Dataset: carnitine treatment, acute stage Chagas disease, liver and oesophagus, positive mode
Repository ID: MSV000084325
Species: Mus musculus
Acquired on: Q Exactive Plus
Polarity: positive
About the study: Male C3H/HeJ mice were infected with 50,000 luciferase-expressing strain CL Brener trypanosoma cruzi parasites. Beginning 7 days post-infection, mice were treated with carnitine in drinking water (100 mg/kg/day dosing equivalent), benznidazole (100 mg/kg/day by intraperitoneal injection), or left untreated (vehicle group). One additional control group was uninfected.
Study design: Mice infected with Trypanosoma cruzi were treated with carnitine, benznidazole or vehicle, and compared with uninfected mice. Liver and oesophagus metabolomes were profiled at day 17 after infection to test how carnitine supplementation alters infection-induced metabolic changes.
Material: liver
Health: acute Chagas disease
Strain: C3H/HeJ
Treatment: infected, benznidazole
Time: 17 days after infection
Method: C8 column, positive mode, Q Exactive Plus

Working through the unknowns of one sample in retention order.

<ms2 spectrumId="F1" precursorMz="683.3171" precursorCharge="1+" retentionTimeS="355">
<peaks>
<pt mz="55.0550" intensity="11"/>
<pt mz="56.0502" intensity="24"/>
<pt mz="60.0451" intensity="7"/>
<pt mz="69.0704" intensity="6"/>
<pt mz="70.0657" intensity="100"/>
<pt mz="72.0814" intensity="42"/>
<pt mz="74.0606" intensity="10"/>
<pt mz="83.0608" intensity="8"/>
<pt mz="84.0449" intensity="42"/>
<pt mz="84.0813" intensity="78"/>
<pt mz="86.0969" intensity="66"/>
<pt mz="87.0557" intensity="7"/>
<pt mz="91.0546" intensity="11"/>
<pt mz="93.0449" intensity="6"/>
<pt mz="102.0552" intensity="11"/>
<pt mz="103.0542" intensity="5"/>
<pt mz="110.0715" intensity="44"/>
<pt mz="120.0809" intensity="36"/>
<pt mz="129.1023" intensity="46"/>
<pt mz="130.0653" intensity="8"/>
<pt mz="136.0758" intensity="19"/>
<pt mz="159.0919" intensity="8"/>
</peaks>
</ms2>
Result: Fragments with one fitting formula: 159.0919 C10H11N2+, 130.0653 C9H8N+, 120.0809 C8H10N+, 110.0715 C5H8N3+, 103.0542 C8H7+, 102.0552 C4H8NO2+, 93.0449 C5H5N2+, 91.0546 C7H7+, 87.0557 C3H7N2O+, 86.0969 C5H12N+, 84.0813 C5H10N+, 84.0449 C4H6NO+, 83.0608 C4H7N2+, 74.0606 C3H8NO+, 72.0814 C4H10N+, 70.0657 C4H8N+, 69.0704 C5H9+, 60.0451 C2H6NO+, 56.0502 C3H6N+, 55.0550 C4H7+. Tentative formulas, best first: C36H47N2O11+ 0.11.

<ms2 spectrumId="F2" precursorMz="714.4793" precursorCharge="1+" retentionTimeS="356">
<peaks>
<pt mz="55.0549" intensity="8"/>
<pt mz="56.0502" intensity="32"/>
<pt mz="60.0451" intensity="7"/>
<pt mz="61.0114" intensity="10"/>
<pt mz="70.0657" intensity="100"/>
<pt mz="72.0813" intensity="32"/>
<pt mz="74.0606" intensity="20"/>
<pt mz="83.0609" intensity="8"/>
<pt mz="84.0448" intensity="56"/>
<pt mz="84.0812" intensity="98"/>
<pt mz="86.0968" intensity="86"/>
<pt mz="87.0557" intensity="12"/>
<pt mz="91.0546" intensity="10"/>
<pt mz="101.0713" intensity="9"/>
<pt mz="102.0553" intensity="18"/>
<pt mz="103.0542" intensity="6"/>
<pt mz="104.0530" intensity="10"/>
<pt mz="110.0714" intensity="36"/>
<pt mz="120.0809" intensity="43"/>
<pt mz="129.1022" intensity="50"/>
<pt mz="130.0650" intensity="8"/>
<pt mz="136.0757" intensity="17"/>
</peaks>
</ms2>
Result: Fragments with one fitting formula: 130.0650 C9H8N+, 120.0809 C8H10N+, 110.0714 C5H8N3+, 103.0542 C8H7+, 102.0553 C4H8NO2+, 101.0713 C4H9N2O+, 91.0546 C7H7+, 87.0557 C3H7N2O+, 86.0968 C5H12N+, 84.0812 C5H10N+, 84.0448 C4H6NO+, 83.0609 C4H7N2+, 74.0606 C3H8NO+, 72.0813 C4H10N+, 70.0657 C4H8N+, 60.0451 C2H6NO+, 56.0502 C3H6N+, 55.0549 C4H7+.

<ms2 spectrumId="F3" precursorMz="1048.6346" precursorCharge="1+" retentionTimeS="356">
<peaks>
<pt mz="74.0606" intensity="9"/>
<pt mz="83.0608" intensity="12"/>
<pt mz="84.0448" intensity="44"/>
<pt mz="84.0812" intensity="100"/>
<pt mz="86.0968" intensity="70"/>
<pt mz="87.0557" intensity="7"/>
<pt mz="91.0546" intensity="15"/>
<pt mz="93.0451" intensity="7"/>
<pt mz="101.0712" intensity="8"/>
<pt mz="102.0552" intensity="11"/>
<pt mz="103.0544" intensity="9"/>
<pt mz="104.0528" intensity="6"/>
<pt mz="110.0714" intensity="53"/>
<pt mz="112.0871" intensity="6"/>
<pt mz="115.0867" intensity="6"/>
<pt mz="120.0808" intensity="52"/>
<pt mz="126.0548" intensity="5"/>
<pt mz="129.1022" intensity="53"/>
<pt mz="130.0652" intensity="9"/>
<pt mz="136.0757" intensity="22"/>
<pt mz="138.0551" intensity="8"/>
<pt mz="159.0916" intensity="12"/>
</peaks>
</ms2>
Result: Fragments with one fitting formula: 159.0916 C10H11N2+, 130.0652 C9H8N+, 120.0808 C8H10N+, 115.0867 C5H11N2O+, 112.0871 C5H10N3+, 110.0714 C5H8N3+, 103.0544 C8H7+, 102.0552 C4H8NO2+, 101.0712 C4H9N2O+, 93.0451 C5H5N2+, 91.0546 C7H7+, 87.0557 C3H7N2O+, 86.0968 C5H12N+, 84.0812 C5H10N+, 84.0448 C4H6NO+, 83.0608 C4H7N2+, 74.0606 C3H8NO+.
